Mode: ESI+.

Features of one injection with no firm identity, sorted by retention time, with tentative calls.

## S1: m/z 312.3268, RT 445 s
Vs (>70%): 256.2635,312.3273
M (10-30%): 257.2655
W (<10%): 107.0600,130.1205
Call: C20H42NO+; most likely C20H41NO as [M+H]+. No structure assigned. This scan alone may not settle the call.
Candidates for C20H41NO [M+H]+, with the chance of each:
  Palmitamide, N-isobutyl-, CCCCCCCCCCCCCCCC(=O)NCC(C)C (6%)
  N-butylhexadecanamide, CCCCCCCCCCCCCCCC(=O)NCCCC (5%)
  none of these (89%)
Peak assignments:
  312.3273 C20H42NO+ (precursor)
  256.2635 C16H34NO+ (loss of C4H8)

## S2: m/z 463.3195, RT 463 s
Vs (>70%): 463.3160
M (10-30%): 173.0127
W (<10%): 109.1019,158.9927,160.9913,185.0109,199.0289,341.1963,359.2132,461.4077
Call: Tentative composition C29H44NaO3+. Another ion of the same compound would help confirm this.

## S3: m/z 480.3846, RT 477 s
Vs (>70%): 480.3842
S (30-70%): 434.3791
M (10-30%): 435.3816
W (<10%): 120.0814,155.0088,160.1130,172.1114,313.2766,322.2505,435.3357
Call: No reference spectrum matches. No confident formula. Mass differences fit CH2O2 to 434.3791. Fragments with one fitting formula: 120.0814 C8H10N+.

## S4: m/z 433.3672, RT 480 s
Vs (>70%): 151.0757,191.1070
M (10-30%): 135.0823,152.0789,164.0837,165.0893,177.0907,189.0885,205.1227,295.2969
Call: Tentative composition C28H49O3+.
Candidates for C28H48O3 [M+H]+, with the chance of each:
  13'-Hydroxy-gamma-tocopherol, Cc1c(O)cc2c(c1C)OC(C)(CCCC(C)CCCC(C)CCCC(C)CO)CC2 (10%)
  Cc1c(O)cc2c(c1C)OC(C)(CCCC(C)CCCC(C)CCCC(C)C)C(O)C2 (in silico) (3%)
  Cc1cc(O)c(C)c2c1OC(C)(CCCC(C)CCCC(C)CCCC(C)CO)CC2 (in silico) (3%)
  none of these (84%)
Peak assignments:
  205.1227 C13H17O2+
  191.1070 C12H15O2+
  177.0907 C11H13O2+
  164.0837 C10H12O2+•
  151.0757 C9H11O2+

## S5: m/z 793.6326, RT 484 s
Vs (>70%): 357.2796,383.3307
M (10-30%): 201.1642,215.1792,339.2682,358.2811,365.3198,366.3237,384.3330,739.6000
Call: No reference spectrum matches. No confident formula. Mass differences fit 3 H2O to 739.6000.

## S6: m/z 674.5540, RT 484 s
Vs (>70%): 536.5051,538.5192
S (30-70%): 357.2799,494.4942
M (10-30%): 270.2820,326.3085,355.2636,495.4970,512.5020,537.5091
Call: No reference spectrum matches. No confident formula. Mass differences fit C6H10O5 to 512.5020.

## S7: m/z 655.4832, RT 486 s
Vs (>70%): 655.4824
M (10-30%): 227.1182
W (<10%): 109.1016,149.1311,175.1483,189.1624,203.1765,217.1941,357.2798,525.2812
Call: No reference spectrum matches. No confident formula. Fragments with one fitting formula: 109.1016 C8H13+.

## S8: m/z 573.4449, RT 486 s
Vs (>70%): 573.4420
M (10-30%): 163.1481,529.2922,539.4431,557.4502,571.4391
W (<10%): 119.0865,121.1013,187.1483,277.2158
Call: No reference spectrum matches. No confident formula. Fragments with one fitting formula: 163.1481 C12H19+, 121.1013 C9H13+.
